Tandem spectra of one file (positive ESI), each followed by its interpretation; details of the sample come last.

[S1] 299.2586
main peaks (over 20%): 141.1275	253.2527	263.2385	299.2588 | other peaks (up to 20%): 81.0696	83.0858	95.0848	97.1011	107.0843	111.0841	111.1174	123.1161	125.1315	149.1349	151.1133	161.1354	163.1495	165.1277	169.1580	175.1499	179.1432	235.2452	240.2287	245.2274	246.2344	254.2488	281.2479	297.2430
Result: Ion C18H35O3+, likely [M+H]+ of C18H34O3; structure open. Retention 400 s.
Candidates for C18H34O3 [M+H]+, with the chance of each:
- 0.26 10-Oxooctadecanoic acid, CCCCCCCCC(=O)CCCCCCCCC(=O)O
- 0.05 FA 18:1+1O, CCCCCCCCC1OC1CCCCCCCC(=O)O
- 0.69 something else
Annotated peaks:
- 299.2588 = precursor
- 281.2479 = C18H33O2+
- 253.2527 = C17H33O+
- 246.2344 = C18H30+•
- 245.2274 = C18H29+
- 169.1580 = C11H21O+
- 141.1275 = C9H17O+
- 125.1315 = C9H17+
- 123.1161 = C9H15+
- 111.1174 = C8H15+
- 107.0843 = C8H11+
- 97.1011 = C7H13+
- 95.0848 = C7H11+
- 83.0858 = C6H11+
- 81.0696 = C6H9+

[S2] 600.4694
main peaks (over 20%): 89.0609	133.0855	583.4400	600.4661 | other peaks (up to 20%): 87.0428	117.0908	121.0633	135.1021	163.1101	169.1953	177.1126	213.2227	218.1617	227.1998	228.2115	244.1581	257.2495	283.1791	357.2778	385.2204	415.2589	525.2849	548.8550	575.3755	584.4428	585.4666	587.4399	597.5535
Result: [M+NH4]+ of C30H62O10; a weak lead is Polidocanol, CCCCCCCCCCCCOCCOCCOCCOCCOCCOCCOCCOCCOCCO or something close to it. Class: Organooxygen compounds. A better scan would help confirm this. Retention 395 s.
Candidates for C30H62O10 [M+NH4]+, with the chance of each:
- 0.59 Polidocanol, CCCCCCCCCCCCOCCOCCOCCOCCOCCOCCOCCOCCOCCO
- 0.41 something else
Annotated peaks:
- 600.4661 = precursor
- 583.4400 = C30H63O10+
- 227.1998 = C14H27O2+
- 177.1126 = C8H17O4+
- 169.1953 = C12H25+
- 135.1021 = C6H15O3+
- 133.0855 = C6H13O3+
- 117.0908 = C6H13O2+

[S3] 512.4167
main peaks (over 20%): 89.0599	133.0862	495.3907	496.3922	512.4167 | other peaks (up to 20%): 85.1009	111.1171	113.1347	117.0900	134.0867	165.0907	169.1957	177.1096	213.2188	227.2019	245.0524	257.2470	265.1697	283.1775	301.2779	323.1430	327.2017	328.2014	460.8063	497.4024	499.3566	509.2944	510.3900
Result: [M+NH4]+ of C26H54O8; a weak lead is Dodecylheptaglycol, CCCCCCCCCCCCOCCOCCOCCOCCOCCOCCOCCO or something close to it. Retention 398 s.
Candidates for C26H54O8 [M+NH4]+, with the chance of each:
- 0.68 Dodecylheptaglycol, CCCCCCCCCCCCOCCOCCOCCOCCOCCOCCOCCO
- 0.32 something else
Annotated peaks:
- 512.4167 = precursor
- 495.3907 = C26H55O8+
- 327.2017 = C14H31O8+
- 257.2470 = C16H33O2+
- 169.1957 = C12H25+
- 133.0862 = C6H13O3+
- 89.0599 = C4H9O2+
- 85.1009 = C6H13+

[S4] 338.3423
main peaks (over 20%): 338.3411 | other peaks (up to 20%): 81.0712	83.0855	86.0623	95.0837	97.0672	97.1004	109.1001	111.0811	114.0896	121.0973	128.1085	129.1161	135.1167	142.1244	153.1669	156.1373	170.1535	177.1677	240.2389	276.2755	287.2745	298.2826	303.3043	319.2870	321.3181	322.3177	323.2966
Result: Likely the lipid FA 22:1 amide (C22H43NO, [M+H]+). Retention 403 s.

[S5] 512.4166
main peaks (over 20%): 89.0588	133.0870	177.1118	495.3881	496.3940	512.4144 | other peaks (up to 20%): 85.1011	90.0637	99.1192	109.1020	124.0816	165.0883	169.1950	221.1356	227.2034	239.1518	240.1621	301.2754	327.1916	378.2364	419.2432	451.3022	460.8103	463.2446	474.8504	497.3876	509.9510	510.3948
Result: Best ion formula, uncertain: C26H58NO8+. A better scan would help confirm this. Retention 397 s.
Candidates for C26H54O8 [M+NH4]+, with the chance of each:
- 0.24 Dodecylheptaglycol, CCCCCCCCCCCCOCCOCCOCCOCCOCCOCCOCCO
- 0.76 something else
Annotated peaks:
- 512.4144 = precursor
- 495.3881 = C26H55O8+
- 177.1118 = C8H17O4+
- 169.1950 = C12H25+
- 89.0588 = C4H9O2+
- 85.1011 = C6H13+

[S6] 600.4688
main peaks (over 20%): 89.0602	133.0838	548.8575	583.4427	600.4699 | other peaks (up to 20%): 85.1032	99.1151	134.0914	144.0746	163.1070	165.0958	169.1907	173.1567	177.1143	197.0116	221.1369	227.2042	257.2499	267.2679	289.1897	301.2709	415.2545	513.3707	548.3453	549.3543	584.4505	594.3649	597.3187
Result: Composition C30H66NO10+; not identified further. Retention 398 s.

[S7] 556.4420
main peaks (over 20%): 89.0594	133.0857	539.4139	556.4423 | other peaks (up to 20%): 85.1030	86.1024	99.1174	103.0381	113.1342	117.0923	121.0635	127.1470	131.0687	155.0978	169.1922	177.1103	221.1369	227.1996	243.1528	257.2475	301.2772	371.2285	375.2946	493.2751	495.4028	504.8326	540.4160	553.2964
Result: [M+NH4]+ of C28H58O9; a weak lead is Octaethylene glycol monododecyl ether, CCCCCCCCCCCCOCCOCCOCCOCCOCCOCCOCCOCCO or something close to it. Retention 396 s.
Candidates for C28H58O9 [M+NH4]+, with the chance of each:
- 0.59 Octaethylene glycol monododecyl ether, CCCCCCCCCCCCOCCOCCOCCOCCOCCOCCOCCOCCO
- 0.41 something else
Annotated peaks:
- 556.4423 = precursor
- 539.4139 = C28H59O9+
- 371.2285 = C16H35O9+
- 301.2772 = C21H35N+•
- 257.2475 = C16H33O2+
- 227.1996 = C14H27O2+
- 221.1369 = C10H21O5+
- 133.0857 = C6H13O3+
- 127.1470 = C9H19+
- 121.0635 = C8H9O+
- 103.0381 = C4H7O3+
- 99.1174 = C7H15+
- 89.0594 = C4H9O2+

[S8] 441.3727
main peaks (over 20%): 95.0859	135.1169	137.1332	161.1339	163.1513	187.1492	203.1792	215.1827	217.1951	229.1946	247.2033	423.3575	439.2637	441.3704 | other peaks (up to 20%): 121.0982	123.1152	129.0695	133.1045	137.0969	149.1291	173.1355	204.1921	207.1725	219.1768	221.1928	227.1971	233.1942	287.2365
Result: Composition C30H49O2+; not identified further. A better scan would help confirm this. Retention 396 s.

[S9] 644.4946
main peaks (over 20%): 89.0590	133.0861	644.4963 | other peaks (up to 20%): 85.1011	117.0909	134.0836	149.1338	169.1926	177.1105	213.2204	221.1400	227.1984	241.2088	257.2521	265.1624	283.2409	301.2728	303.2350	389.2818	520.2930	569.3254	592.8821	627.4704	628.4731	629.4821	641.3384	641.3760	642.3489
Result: Best ion formula, uncertain: C32H70NO11+. A better scan would help confirm this. Retention 396 s.
Annotated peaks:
- 644.4963 = precursor
- 627.4704 = C32H67O11+
- 301.2728 = C18H37O3+
- 283.2409 = C21H31+
- 265.1624 = C12H25O6+
- 221.1400 = C13H19NO2+•
- 213.2204 = C14H29O+
- 133.0861 = C6H13O3+
- 117.0909 = C6H13O2+
- 89.0590 = C4H9O2+
- 85.1011 = C6H13+

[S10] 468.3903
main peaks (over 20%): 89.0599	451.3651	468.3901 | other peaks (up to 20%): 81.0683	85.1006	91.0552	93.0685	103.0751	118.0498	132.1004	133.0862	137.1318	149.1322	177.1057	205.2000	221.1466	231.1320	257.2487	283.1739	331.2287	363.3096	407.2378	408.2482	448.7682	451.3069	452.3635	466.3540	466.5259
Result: Best ion formula, uncertain: C24H54NO7+. A better scan would help confirm this. Retention 400 s.

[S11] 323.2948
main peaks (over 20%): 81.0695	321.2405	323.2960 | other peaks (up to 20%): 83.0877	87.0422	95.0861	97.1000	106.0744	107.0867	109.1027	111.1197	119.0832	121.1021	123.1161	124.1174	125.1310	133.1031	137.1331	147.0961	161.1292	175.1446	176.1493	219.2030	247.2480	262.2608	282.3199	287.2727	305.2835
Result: Composition C21H39O2+; not identified further. A better scan would help confirm this. Retention 400 s.

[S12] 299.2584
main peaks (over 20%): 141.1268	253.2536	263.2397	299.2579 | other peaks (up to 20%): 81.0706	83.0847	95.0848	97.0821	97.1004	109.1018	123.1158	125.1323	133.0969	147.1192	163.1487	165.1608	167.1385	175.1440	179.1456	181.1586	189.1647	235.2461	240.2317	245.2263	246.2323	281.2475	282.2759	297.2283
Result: Ion C18H35O3+, likely [M+H]+ of C18H34O3; structure open. Retention 398 s.
Candidates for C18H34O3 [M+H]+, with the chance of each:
- 0.26 10-Oxooctadecanoic acid, CCCCCCCCC(=O)CCCCCCCCC(=O)O
- 0.05 FA 18:1+1O, CCCCCCCCC1OC1CCCCCCCC(=O)O
- 0.69 something else
Annotated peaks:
- 299.2579 = precursor
- 281.2475 = C18H33O2+
- 253.2536 = C17H33O+
- 245.2263 = C18H29+
- 181.1586 = C12H21O+
- 163.1487 = C12H19+
- 141.1268 = C9H17O+
- 125.1323 = C9H17+
- 123.1158 = C9H15+
- 109.1018 = C8H13+
- 97.1004 = C7H13+
- 95.0848 = C7H11+
- 83.0847 = C6H11+
- 81.0706 = C6H9+

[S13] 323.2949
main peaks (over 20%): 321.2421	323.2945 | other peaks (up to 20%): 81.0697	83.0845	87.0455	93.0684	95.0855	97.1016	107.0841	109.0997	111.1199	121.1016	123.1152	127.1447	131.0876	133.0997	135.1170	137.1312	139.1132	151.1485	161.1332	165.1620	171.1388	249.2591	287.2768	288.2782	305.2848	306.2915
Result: Composition C21H39O2+; not identified further. A better scan would help confirm this. Retention 402 s.

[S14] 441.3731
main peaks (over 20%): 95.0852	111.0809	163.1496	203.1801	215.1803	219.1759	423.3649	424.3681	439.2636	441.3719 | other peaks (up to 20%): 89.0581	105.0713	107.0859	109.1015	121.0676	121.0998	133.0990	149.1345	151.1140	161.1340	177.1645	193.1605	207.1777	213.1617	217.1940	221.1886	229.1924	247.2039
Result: Composition C30H49O2+; not identified further. A better scan would help confirm this. Retention 395 s.

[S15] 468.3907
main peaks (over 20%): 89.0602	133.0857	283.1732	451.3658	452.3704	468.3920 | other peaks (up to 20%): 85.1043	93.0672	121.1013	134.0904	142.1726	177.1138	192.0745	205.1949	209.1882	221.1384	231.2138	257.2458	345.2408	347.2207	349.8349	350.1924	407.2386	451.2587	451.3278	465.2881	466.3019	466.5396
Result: Best ion formula, uncertain: C24H54NO7+. Retention 398 s.

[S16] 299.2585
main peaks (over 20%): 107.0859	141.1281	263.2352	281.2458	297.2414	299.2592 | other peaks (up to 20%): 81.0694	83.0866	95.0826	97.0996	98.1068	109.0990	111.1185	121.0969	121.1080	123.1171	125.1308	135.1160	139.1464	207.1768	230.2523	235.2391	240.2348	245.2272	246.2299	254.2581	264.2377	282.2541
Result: Ion C18H35O3+, likely [M+H]+ of C18H34O3; structure open. Retention 401 s.

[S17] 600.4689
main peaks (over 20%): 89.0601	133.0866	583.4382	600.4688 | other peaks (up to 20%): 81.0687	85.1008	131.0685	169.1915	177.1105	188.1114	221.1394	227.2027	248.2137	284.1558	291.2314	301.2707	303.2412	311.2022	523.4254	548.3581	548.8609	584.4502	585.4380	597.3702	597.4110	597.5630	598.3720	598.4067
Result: Composition C30H66NO10+; not identified further. A better scan would help confirm this. Retention 396 s.
Annotated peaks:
- 600.4688 = precursor
- 583.4382 = C30H63O10+
- 291.2314 = C19H31O2+
- 221.1394 = C13H19NO2+•
- 133.0866 = C6H13O3+
- 89.0601 = C4H9O2+
- 85.1008 = C6H13+
- 81.0687 = C6H9+

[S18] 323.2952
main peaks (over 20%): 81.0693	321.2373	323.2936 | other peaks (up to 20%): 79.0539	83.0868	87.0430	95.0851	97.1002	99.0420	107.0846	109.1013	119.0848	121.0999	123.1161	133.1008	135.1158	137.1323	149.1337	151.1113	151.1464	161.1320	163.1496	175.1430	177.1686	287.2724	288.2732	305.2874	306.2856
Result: Composition C21H39O2+; not identified further. A better scan would help confirm this. Retention 401 s.

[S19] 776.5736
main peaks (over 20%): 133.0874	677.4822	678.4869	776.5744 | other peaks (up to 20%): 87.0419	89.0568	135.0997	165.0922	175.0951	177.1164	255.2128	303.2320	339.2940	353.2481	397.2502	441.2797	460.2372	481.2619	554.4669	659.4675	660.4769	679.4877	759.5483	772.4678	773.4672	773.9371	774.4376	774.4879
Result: Best ion formula, uncertain: C38H82NO14+. A better scan would help confirm this. Retention 395 s.
Annotated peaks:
- 776.5744 = precursor
- 759.5483 = C38H79O14+
- 677.4822 = C36H69O11+
- 659.4675 = C36H67O10+
- 397.2502 = C29H33O+
- 353.2481 = C24H33O2+
- 303.2320 = C20H31O2+
- 175.0951 = C8H15O4+

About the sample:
Species: Homo sapiens
Instrument: maXis
Preparation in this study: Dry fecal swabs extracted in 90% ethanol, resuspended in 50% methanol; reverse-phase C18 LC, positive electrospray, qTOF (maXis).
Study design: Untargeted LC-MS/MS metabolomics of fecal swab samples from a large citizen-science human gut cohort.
Material: feces
Extract: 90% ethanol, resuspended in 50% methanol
Project: AmericanGut3K dataset
